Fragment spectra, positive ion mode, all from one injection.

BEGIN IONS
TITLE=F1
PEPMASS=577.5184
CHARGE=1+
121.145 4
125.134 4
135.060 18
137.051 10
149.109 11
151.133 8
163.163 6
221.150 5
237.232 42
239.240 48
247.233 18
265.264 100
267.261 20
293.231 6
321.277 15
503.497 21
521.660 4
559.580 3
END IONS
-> Composition C37H69O4+; not identified further. This scan alone may not settle the call. tR 17.0 min.

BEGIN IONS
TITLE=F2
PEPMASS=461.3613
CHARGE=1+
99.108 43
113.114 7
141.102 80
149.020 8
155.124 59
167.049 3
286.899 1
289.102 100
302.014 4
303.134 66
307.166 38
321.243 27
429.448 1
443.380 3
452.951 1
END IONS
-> Composition C29H49O4+; not identified further. This scan alone may not settle the call. Much of the strong signal is not assigned to this ion. tR 16.3 min.

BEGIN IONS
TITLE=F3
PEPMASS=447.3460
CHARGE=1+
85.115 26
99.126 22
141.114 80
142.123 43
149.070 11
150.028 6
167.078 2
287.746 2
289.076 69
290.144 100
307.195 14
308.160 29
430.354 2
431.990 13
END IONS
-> Best ion formula, uncertain: C28H47O4+. This scan alone may not settle the call. Much of the strong signal is not assigned to this ion. tR 16.4 min.

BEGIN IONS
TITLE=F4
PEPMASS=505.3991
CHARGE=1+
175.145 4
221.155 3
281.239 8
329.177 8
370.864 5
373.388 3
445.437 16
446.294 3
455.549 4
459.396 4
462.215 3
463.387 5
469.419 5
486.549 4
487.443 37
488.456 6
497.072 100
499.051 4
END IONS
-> Best ion formula, uncertain: C30H53N2O4+. This scan alone may not settle the call. Much of the strong signal is not assigned to this ion. tR 16.6 min.

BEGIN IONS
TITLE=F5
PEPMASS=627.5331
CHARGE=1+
91.054 16 C7H7+
93.070 11 C7H9+
95.085 31 C7H11+
97.101 9 C7H13+
105.070 16 C8H9+
107.085 7 C8H11+
109.101 19 C8H13+
119.085 23 C9H11+
121.101 9 C9H13+
123.117 10 C9H15+
131.085 9 C10H11+
133.101 20 C10H13+
147.117 9 C11H15+
203.179 22 C15H23+
267.268 7 C18H35O+
341.305 100 C21H41O3+
395.315 11 C24H43O4+
627.534 41 C41H71O4+ precursor
END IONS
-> Best ion formula, uncertain: C41H71O4+. tR 17.3 min.

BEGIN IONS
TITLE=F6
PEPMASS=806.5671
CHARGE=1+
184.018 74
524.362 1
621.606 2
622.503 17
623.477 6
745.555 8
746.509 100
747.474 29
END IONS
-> Best ion formula, uncertain: C46H81NO8P+. This scan alone may not settle the call. tR 17.5 min.

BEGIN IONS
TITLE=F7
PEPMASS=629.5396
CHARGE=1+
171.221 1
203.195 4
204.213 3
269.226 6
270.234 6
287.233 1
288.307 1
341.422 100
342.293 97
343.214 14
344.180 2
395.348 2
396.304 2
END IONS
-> Best ion formula, uncertain: C41H71O4+. What was isolated is the M+2 isotope of that ion. tR 17.2 min.

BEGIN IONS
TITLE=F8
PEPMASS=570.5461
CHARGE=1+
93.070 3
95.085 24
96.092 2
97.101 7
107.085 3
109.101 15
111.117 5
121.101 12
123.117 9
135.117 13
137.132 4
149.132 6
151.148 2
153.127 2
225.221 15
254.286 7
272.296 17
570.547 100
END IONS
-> Fragments with one fitting formula: 153.127 C10H17O+, 151.148 C11H19+, 149.132 C11H17+, 137.132 C10H17+, 135.117 C10H15+, 123.117 C9H15+, 121.101 C9H13+, 111.117 C8H15+, 109.101 C8H13+, 107.085 C8H11+, 97.101 C7H13+, 95.085 C7H11+, 93.070 C7H9+. tR 16.3 min.

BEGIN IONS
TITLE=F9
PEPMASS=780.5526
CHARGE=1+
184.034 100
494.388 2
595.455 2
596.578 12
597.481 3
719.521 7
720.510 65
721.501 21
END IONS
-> Best ion formula, uncertain: C44H79NO8P+. tR 16.9 min.

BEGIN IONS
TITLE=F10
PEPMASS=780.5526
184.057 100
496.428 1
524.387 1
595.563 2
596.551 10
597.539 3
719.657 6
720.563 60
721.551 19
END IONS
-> Best ion formula, uncertain: C44H79NO8P+. This scan alone may not settle the call. tR 17.5 min.

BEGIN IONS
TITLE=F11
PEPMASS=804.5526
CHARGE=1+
184.050 100
496.409 1
548.311 1
620.565 5
621.514 2
743.619 5
744.471 43 C43H69O8P+•
745.512 13
778.612 2
END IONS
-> Best ion formula, uncertain: C46H79NO8P+. This scan alone may not settle the call. tR 16.9 min.

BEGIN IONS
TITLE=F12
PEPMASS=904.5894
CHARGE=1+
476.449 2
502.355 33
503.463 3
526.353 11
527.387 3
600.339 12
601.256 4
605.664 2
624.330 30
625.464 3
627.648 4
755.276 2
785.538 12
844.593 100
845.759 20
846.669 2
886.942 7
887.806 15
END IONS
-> Best ion formula, uncertain: C47H87NO13P+. tR 17.2 min.

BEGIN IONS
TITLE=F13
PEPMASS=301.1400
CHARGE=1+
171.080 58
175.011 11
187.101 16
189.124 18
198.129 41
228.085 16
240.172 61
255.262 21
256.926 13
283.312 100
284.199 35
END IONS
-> Composition C16H22NaO4+; not identified further. This ion alone may not settle the call. tR 17.6 min.

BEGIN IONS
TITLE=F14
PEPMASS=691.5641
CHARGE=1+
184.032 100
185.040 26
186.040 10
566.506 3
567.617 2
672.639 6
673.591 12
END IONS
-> Reads as inorganic or metal-containing ion. This scan alone may not settle the call. tR 17.0 min.

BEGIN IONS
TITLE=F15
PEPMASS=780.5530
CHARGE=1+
184.016 100 C7H7NO3P+
211.008 2
299.281 1
417.201 1
464.260 6
491.212 2
509.224 2
518.403 1
538.355 1
556.285 1
626.669 3
639.485 11
724.593 12
762.687 2
END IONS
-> A weak lead: PC 36:5, C44H79NO8P, [M]+. This scan alone may not settle the call. tR 16.1 min.

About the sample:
MS platform: LTQ Velos ETD
Sample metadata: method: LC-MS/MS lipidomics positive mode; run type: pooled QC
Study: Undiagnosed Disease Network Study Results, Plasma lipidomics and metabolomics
